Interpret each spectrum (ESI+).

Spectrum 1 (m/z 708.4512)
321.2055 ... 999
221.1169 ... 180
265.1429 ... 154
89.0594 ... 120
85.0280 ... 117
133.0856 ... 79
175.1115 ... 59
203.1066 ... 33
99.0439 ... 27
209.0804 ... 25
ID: Low-mass fragments fit 133.0856 C6H13O3+, 89.0594 C4H9O2+, 85.0280 C4H5O2+. Eluted at 1015 s.

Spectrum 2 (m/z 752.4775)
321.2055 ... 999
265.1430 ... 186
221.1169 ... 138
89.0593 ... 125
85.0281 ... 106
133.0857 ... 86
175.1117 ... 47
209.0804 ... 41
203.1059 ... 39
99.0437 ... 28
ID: Low-mass fragments fit 133.0857 C6H13O3+, 89.0593 C4H9O2+, 85.0281 C4H5O2+. Eluted at 1016 s.

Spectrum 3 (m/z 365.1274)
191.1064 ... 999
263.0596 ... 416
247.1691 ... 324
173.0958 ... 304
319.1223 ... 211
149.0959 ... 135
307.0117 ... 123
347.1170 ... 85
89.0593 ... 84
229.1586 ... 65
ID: Losses from the precursor: CH2O2 to 319.1223. Low-mass fragments fit 149.0959 C10H13O+, 89.0593 C4H9O2+. Eluted at 1046 s.

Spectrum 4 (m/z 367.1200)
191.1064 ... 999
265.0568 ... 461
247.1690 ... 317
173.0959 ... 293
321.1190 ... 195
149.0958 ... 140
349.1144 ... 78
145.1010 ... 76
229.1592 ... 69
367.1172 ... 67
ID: Low-mass fragments fit 149.0958 C10H13O+, 145.1010 C11H13+. Eluted at 1047 s.

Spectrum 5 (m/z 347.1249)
347.1246 ... 999 [precursor]
329.2107 ... 89
95.0847 ... 69 [C7H11+]
107.0849 ... 43 [C8H11+]
121.1006 ... 41 [C9H13+]
133.1003 ... 31 [C10H13+]
81.0695 ... 31 [C6H9+]
245.1155 ... 30
187.1106 ... 29 [C13H15O+]
192.1885 ... 29
ID: Ion C20H20NaO4+, likely [M+Na]+ of C20H20O4; structure open. This ion alone may not settle the call. Eluted at 1112 s.

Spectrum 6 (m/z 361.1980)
361.1978 ... 999 [precursor]
305.1354 ... 159 [C15H22NaO5+ (C4H8 lost)]
306.1388 ... 25
262.1172 ... 12
304.1274 ... 11
303.0023 ... 6
276.1329 ... 6
ID: Ion formula probably C19H30NaO5+. Eluted at 1115 s.

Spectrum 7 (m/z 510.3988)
89.0593 ... 999 [C4H9O2+]
117.0544 ... 844 [C5H9O3+]
133.0860 ... 819 [C6H13O3+]
87.0433 ... 342 [C4H7O2+]
239.1473 ... 251
122.9286 ... 148
383.1663 ... 140
107.0698 ... 133 [C4H11O3+]
57.0696 ... 131 [C4H9+]
357.9335 ... 107
ID: Ion C26H56NO8+, likely [M+NH4]+ of C26H52O8; structure open. This scan alone may not settle the call. Eluted at 1208 s.
Structure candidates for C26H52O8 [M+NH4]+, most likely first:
44% CCCCCCCCCCCCCOCCOCCOCCOCCOCCOCC(=O)OC
12% CCCCCCCCCCCCOCCOCCOCCOCCOCCOCCC(=O)OC
4% CCCCCCCCCCCCCOCCOCCOCCOCCOCCOCCC(=O)O
40% other

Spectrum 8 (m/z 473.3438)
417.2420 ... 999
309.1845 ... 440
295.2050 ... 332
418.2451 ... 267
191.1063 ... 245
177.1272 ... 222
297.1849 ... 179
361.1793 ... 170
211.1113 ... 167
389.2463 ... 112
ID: No confident match or formula. Eluted at 1257 s.

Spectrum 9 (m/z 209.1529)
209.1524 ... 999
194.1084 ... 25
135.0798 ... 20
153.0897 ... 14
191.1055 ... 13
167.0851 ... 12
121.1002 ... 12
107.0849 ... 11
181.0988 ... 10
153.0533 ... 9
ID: Ion formula C13H21O2+; adduct and structure open. This scan alone may not settle the call. Eluted at 1285 s.

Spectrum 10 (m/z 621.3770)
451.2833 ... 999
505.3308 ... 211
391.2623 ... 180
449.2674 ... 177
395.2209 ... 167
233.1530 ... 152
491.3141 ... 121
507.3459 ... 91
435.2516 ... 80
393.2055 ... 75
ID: Tentative formulas, best first: C38H53O7+ 0.68. If right, neutral C38H52O7, [M+H]+. Assuming C38H53O7+: fragment formulas: 507.3459 C33H47O4+, 505.3308 C33H45O4+, 491.3141 C32H43O4+, 451.2833 C29H39O4+, 449.2674 C29H37O4+, 435.2516 C28H35O4+, 395.2209 C25H31O4+, 393.2055 C25H29O4+, 391.2623 C27H35O2+, 233.1530 C15H21O2+. Eluted at 1295 s.

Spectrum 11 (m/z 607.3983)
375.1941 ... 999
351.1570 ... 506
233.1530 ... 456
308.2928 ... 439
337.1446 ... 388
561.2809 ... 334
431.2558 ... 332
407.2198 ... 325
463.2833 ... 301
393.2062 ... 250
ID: Not annotated. Eluted at 1309 s.

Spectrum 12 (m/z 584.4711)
89.0594 ... 999 [C4H9O2+]
221.1171 ... 536 [C13H17O3+]
133.0857 ... 477 [C6H13O3+]
85.0281 ... 314 [C4H5O2+]
321.2068 ... 248
117.0181 ... 189 [C4H5O4+]
71.0851 ... 162 [C5H11+]
85.1009 ... 157 [C6H13+]
175.1106 ... 146 [C12H15O+]
203.1046 ... 125
ID: Ion formula probably C30H66NO9+. This scan alone may not settle the call. Eluted at 1315 s.
Structure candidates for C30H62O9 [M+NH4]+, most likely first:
37% CCCCCCCCCCCCCCOCCOCCOCCOCCOCCOCCOCCOCCO
63% other

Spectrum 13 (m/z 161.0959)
161.0956 ... 999 [precursor]
133.1008 ... 149 [C10H13+ (CO lost)]
105.0696 ... 98 [C8H9+ (C3H4O lost)]
146.0721 ... 54 [C10H10O+•]
120.0550 ... 48
133.0643 ... 41 [C9H9O+ (C2H4 lost)]
121.0634 ... 20
143.0842 ... 19
119.0844 ... 17 [C9H11+ (C2H2O lost)]
79.0284 ... 15
ID: Ion formula C11H13O+; adduct and structure open. This scan alone may not settle the call. Eluted at 1523 s.
Structure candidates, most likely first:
4% 2,8-dimethyl-3,4-dihydro-2H-chromen-4-ol, Cc1cccc2c1OC(C)CC2O as [M+H-H2O]+
3% 2,6-dimethyl-2H-chromene, Cc1ccc2c(c1)C=CC(C)O2 as [M+H]+
3% 2,7-dimethyl-2H-chromene, Cc1ccc2c(c1)OC(C)C=C2 as [M+H]+
3% Cc1ccc2c(c1)C(O)C(C)CO2 as [M+H-H2O]+ (in silico)
87% other

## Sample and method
Mass spectrometer: Q Exactive
Study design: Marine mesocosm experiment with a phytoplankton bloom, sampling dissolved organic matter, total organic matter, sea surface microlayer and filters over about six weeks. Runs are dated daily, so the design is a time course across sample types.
Sample: run type: blank
Study: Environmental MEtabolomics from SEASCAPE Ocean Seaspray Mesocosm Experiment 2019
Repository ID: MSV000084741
